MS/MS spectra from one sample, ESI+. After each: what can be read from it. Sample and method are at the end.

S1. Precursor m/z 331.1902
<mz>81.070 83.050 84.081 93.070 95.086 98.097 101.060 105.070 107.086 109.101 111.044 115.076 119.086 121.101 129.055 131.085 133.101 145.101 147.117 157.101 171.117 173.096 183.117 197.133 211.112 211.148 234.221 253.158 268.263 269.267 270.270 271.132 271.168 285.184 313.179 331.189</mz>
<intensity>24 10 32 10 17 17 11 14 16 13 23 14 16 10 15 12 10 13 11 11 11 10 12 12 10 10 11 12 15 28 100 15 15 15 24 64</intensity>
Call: By mass alone: 171.117 C13H15+, 157.101 C12H13+, 147.117 C11H15+, 145.101 C11H13+, 133.101 C10H13+, 129.055 C6H9O3+, 121.101 C9H13+, 119.086 C9H11+, 115.076 C6H11O2+, 111.044 C6H7O2+, 109.101 C8H13+, 107.086 C8H11+, 105.070 C8H9+, 101.060 C5H9O2+, 98.097 C6H12N+, 95.086 C7H11+, 93.070 C7H9+, 84.081 C5H10N+, 83.050 C5H7O+, 81.070 C6H9+. Often a marker: 84.081 (lysine or pipecolate immonium); isomers are possible. Elutes at 579 s.

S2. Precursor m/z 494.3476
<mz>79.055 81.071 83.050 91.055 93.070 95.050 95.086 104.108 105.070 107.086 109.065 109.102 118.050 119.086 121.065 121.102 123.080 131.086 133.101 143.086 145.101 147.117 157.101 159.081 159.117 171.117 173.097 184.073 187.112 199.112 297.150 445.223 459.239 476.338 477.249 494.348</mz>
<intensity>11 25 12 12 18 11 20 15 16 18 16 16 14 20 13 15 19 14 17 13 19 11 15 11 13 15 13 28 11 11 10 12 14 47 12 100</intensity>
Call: By mass alone: 171.117 C13H15+, 159.117 C12H15+, 157.101 C12H13+, 147.117 C11H15+, 143.086 C11H11+, 133.101 C10H13+, 131.086 C10H11+, 121.102 C9H13+, 121.065 C8H9O+, 119.086 C9H11+, 118.050 C4H8NO3+, 109.102 C8H13+, 109.065 C7H9O+, 107.086 C8H11+, 105.070 C8H9+, 104.108 C5H14NO+, 95.086 C7H11+, 95.050 C6H7O+, 93.070 C7H9+, 91.055 C7H7+, 81.071 C6H9+, 79.055 C6H7+. Often a marker: 104.108 (choline), 91.055 (benzyl or tropylium); isomers are possible. Elutes at 581 s.

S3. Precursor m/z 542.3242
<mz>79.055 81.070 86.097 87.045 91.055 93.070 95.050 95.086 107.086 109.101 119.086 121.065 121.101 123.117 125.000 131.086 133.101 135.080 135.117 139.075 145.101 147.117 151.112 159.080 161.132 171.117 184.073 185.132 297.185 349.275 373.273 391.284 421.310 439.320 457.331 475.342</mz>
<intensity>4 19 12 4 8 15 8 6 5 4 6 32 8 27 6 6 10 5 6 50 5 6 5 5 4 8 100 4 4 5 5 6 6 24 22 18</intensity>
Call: Ion C28H49NO7P+, likely [M+H]+ of C28H48NO7P; structure open. Class: Glycerophospholipids. Elutes at 583 s.
Assigned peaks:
  m/z 81.070 C6H9+
  m/z 86.097 C5H12N+
  m/z 87.045 C4H7O2+
  m/z 91.055 C7H7+
  m/z 93.070 C7H9+
  m/z 95.050 C6H7O+
  m/z 95.086 C7H11+
  m/z 107.086 C8H11+
  m/z 109.101 C8H13+
  m/z 119.086 C9H11+
  m/z 121.065 C8H9O+
  m/z 121.101 C9H13+
  m/z 123.117 C9H15+
  m/z 125.000 C2H6O4P+
  m/z 131.086 C10H11+
  m/z 133.101 C10H13+
  m/z 135.080 C9H11O+
  m/z 135.117 C10H15+
  m/z 139.075 C8H11O2+
  m/z 145.101 C11H13+
  m/z 147.117 C11H15+
  m/z 151.112 C10H15O+
  m/z 159.080 C11H11O+
  m/z 161.132 C12H17+
  m/z 171.117 C13H15+
  m/z 184.073 C5H15NO4P+
  m/z 185.132 C14H17+
  m/z 349.275 C22H37O3+
  m/z 421.310 C22H46O5P+

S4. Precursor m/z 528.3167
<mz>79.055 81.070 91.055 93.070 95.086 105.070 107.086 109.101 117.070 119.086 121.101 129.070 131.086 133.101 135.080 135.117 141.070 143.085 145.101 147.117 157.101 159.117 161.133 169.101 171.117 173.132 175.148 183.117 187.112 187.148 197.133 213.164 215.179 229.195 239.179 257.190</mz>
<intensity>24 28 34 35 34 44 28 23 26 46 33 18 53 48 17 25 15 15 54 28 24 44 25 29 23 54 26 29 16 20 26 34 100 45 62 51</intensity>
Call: Tentative composition C27H46NO9+. Elutes at 584 s.
Assigned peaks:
  m/z 79.055 C6H7+
  m/z 81.070 C6H9+
  m/z 91.055 C7H7+
  m/z 93.070 C7H9+
  m/z 95.086 C7H11+
  m/z 105.070 C8H9+
  m/z 107.086 C8H11+
  m/z 109.101 C8H13+
  m/z 117.070 C9H9+
  m/z 119.086 C9H11+
  m/z 121.101 C9H13+
  m/z 129.070 C10H9+
  m/z 131.086 C10H11+
  m/z 133.101 C10H13+
  m/z 135.080 C9H11O+
  m/z 135.117 C10H15+
  m/z 141.070 C11H9+
  m/z 143.085 C11H11+
  m/z 145.101 C11H13+
  m/z 147.117 C11H15+
  m/z 157.101 C12H13+
  m/z 159.117 C12H15+
  m/z 161.133 C12H17+
  m/z 169.101 C13H13+
  m/z 171.117 C13H15+
  m/z 173.132 C13H17+
  m/z 175.148 C13H19+
  m/z 183.117 C14H15+
  m/z 187.112 C13H15O+
  m/z 187.148 C14H19+
  m/z 197.133 C15H17+
  m/z 213.164 C16H21+
  m/z 215.179 C16H23+
  m/z 229.195 C17H25+
  m/z 239.179 C18H23+

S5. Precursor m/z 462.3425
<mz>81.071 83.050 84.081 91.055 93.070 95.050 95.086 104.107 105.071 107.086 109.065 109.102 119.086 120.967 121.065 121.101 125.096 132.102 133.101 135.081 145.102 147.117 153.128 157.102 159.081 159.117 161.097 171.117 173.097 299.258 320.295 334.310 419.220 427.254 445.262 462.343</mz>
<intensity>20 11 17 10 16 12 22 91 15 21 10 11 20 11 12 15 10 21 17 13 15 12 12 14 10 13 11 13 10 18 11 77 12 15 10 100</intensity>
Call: Tentative composition C24H48NO7+. Elutes at 585 s.
Ranked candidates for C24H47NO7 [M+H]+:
  LDGCC 14:0, CCCCCCCCCCCCCC(=O)OCC(O)COC(OCC[N+](C)(C)C)C(=O)[O-], p=11%
  something else, p=89%
Assigned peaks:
  m/z 81.071 C6H9+
  m/z 83.050 C5H7O+
  m/z 84.081 C5H10N+
  m/z 91.055 C7H7+
  m/z 93.070 C7H9+
  m/z 95.050 C6H7O+
  m/z 95.086 C7H11+
  m/z 104.107 C5H14NO+
  m/z 105.071 C8H9+
  m/z 107.086 C8H11+
  m/z 109.065 C7H9O+
  m/z 109.102 C8H13+
  m/z 119.086 C9H11+
  m/z 121.065 C8H9O+
  m/z 121.101 C9H13+
  m/z 125.096 C8H13O+
  m/z 132.102 C6H14NO2+
  m/z 133.101 C10H13+
  m/z 135.081 C9H11O+
  m/z 145.102 C11H13+
  m/z 147.117 C11H15+
  m/z 153.128 C10H17O+
  m/z 157.102 C12H13+
  m/z 159.081 C11H11O+
  m/z 159.117 C12H15+
  m/z 161.097 C11H13O+
  m/z 171.117 C13H15+
  m/z 173.097 C12H13O+
  m/z 299.258 C18H35O3+
  m/z 320.295 C21H38NO+
  m/z 334.310 C22H40NO+
  m/z 462.343 precursor

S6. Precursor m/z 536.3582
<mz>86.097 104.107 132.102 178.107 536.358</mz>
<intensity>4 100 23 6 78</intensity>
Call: Tentative composition C30H50NO7+. A better scan would help confirm this. Elutes at 587 s.
Assigned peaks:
  m/z 104.107 C5H14NO+
  m/z 132.102 C6H14NO2+
  m/z 178.107 C7H16NO4+
  m/z 536.358 precursor

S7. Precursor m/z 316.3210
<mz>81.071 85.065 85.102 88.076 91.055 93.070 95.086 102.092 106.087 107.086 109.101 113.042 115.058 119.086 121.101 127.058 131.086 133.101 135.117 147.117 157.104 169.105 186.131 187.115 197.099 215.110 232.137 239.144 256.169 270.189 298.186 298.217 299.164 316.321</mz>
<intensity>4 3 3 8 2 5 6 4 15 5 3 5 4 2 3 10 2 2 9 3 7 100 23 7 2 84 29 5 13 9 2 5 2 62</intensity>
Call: Ion C19H42NO2+, likely [M+NH4]+ of C19H38O2; structure open. Much of the strong signal is not assigned to this ion. Elutes at 588 s.

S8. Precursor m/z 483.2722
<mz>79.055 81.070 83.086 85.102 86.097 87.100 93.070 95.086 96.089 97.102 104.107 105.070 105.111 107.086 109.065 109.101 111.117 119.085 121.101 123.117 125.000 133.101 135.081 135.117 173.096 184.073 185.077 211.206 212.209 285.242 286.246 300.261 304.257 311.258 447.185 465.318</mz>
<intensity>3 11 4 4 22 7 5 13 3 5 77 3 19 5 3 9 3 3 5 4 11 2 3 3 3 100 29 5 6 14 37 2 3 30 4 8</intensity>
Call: By mass alone: 121.101 C9H13+, 109.101 C8H13+, 104.107 C5H14NO+, 95.086 C7H11+, 86.097 C5H12N+, 81.070 C6H9+. Often a marker: 104.107 (choline); isomers are possible. Elutes at 597 s.

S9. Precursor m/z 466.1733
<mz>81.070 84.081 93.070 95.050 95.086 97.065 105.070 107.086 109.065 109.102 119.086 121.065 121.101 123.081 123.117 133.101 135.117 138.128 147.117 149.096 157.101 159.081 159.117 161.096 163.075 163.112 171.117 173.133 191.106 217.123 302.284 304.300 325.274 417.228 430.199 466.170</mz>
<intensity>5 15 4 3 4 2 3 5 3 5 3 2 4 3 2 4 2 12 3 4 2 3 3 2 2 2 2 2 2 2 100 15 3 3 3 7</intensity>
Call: By mass alone: 138.128 C9H16N+, 107.086 C8H11+, 84.081 C5H10N+, 81.070 C6H9+. Elutes at 607 s.

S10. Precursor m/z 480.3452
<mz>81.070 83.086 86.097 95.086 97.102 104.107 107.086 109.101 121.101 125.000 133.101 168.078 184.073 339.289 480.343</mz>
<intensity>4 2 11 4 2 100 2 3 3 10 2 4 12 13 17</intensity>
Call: Probably LPC O-16:1, C24H50NO6P, as [M+H]+. Elutes at 610 s.
Assigned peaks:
  m/z 86.097 C5H12N+
  m/z 104.107 C5H14NO+
  m/z 125.000 C2H6O4P+
  m/z 168.078 C5H15NO3P+
  m/z 184.073 C5H15NO4P+
  m/z 480.343 precursor

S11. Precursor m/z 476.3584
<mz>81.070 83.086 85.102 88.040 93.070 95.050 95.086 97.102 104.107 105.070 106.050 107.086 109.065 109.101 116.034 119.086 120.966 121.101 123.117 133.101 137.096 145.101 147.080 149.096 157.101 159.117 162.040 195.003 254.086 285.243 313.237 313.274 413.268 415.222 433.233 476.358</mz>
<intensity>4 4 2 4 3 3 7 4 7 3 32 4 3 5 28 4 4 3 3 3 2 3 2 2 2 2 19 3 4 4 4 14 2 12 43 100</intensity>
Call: Tentative composition C25H50NO7+. A better scan would help confirm this. Elutes at 611 s.
Ranked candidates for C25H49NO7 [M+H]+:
  CCCCCCCCCCCCCCC(=O)OCC(O)COC(OCC[N+](C)(C)C)C(=O)[O-], p=15%
  something else, p=85%
Assigned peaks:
  m/z 81.070 C6H9+
  m/z 83.086 C6H11+
  m/z 85.102 C6H13+
  m/z 88.040 C3H6NO2+
  m/z 93.070 C7H9+
  m/z 95.050 C6H7O+
  m/z 95.086 C7H11+
  m/z 97.102 C7H13+
  m/z 104.107 C5H14NO+
  m/z 105.070 C8H9+
  m/z 106.050 C3H8NO3+
  m/z 107.086 C8H11+
  m/z 109.065 C7H9O+
  m/z 109.101 C8H13+
  m/z 116.034 C4H6NO3+
  m/z 119.086 C9H11+
  m/z 121.101 C9H13+
  m/z 123.117 C9H15+
  m/z 133.101 C10H13+
  m/z 137.096 C9H13O+
  m/z 145.101 C11H13+
  m/z 147.080 C10H11O+
  m/z 149.096 C10H13O+
  m/z 157.101 C12H13+
  m/z 159.117 C12H15+
  m/z 162.040 C5H8NO5+
  m/z 285.243 C17H33O3+
  m/z 313.237 C18H33O4+
  m/z 313.274 C19H37O3+
  m/z 476.358 precursor

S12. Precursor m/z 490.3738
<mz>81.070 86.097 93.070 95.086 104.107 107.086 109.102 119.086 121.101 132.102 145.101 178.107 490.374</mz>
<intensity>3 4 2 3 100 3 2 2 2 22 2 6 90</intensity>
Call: [M+H]+ of C26H51NO7; probably LDGCC 16:0, CCCCCCCCCCCCCCCC(=O)OCC(O)COC(OCC[N+](C)(C)C)C(=O)[O-] or a near isomer. Elutes at 612 s.
Ranked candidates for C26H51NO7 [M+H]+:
  LDGCC 16:0, CCCCCCCCCCCCCCCC(=O)OCC(O)COC(OCC[N+](C)(C)C)C(=O)[O-], p=80%
  something else, p=20%
Assigned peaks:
  m/z 104.107 C5H14NO+
  m/z 132.102 C6H14NO2+
  m/z 178.107 C7H16NO4+
  m/z 490.374 precursor

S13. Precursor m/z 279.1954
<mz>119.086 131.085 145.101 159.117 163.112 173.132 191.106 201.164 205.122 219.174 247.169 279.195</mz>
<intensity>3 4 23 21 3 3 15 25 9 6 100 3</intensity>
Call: The ion is C17H27O3+. Elutes at 619 s.

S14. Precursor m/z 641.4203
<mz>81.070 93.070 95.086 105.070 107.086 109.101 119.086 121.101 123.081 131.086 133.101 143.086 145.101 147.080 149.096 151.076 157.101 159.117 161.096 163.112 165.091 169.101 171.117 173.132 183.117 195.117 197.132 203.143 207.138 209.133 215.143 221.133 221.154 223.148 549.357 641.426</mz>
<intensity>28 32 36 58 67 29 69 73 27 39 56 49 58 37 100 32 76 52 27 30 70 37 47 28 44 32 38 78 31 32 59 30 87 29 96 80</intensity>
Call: Tentative formulas, best first: C42H57O5+ (score 0.71, explains 95%). If right, neutral C42H56O5, [M+H]+. Assuming C42H57O5+: fragment formulas: 549.357 C35H49O5+, 223.148 C17H19+, 221.154 C14H21O2+, 221.133 C17H17+, 215.143 C15H19O+, 209.133 C16H17+, 207.138 C13H19O2+, 203.143 C14H19O+, 197.132 C15H17+, 195.117 C15H15+, 183.117 C14H15+, 173.132 C13H17+, 171.117 C13H15+, 169.101 C13H13+, 165.091 C10H13O2+, 163.112 C11H15O+, 161.096 C11H13O+, 159.117 C12H15+, 157.101 C12H13+, 151.076 C9H11O2+, 149.096 C10H13O+, 147.080 C10H11O+, 145.101 C11H13+, 143.086 C11H11+, 133.101 C10H13+, 131.086 C10H11+, 123.081 C8H11O+, 121.101 C9H13+, 119.086 C9H11+, 109.101 C8H13+, 107.086 C8H11+, 105.070 C8H9+, 95.086 C7H11+, 93.070 C7H9+, 81.070 C6H9+. Elutes at 626 s.

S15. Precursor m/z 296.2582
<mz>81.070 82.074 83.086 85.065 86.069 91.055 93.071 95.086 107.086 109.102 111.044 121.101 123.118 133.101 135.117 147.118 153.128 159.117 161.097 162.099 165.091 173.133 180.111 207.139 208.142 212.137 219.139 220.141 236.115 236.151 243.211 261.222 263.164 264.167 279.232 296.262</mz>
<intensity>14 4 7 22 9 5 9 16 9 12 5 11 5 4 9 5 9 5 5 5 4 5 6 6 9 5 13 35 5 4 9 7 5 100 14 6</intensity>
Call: Ion C18H34NO2+, likely [M+NH4]+ of C18H30O2; structure open. Much of the strong signal is not assigned to this ion. Elutes at 629 s.

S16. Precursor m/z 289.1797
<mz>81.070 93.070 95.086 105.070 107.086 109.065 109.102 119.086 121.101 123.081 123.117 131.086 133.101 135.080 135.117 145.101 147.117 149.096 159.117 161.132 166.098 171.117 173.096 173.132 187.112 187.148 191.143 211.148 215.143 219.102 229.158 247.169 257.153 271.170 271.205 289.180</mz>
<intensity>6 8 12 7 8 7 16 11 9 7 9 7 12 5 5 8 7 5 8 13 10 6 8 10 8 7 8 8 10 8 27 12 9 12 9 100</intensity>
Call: Ion C18H25O3+, likely [M+H]+ of C18H24O3; structure open. Elutes at 633 s.
Assigned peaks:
  m/z 81.070 C6H9+
  m/z 93.070 C7H9+
  m/z 95.086 C7H11+
  m/z 105.070 C8H9+
  m/z 107.086 C8H11+
  m/z 109.065 C7H9O+
  m/z 109.102 C8H13+
  m/z 119.086 C9H11+
  m/z 121.101 C9H13+
  m/z 123.081 C8H11O+
  m/z 123.117 C9H15+
  m/z 131.086 C10H11+
  m/z 133.101 C10H13+
  m/z 135.080 C9H11O+
  m/z 135.117 C10H15+
  m/z 145.101 C11H13+
  m/z 147.117 C11H15+
  m/z 149.096 C10H13O+
  m/z 159.117 C12H15+
  m/z 161.132 C12H17+
  m/z 171.117 C13H15+
  m/z 173.096 C12H13O+
  m/z 173.132 C13H17+
  m/z 187.112 C13H15O+
  m/z 187.148 C14H19+
  m/z 191.143 C13H19O+ loss of C5H6O2
  m/z 211.148 C16H19+ loss of C2H6O3
  m/z 215.143 C15H19O+ loss of C3H6O2
  m/z 219.102 C13H15O3+ loss of C5H10
  m/z 271.170 C18H23O2+ loss of H2O
  m/z 289.180 precursor

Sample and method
Source given for the study: environmental samples
Instrument: Q Exactive
Study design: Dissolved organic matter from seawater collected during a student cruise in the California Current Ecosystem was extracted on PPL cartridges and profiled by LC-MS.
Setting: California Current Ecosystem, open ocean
Extract: solid-phase extraction, PPL cartridge
Material: seawater dissolved organic matter
Dataset: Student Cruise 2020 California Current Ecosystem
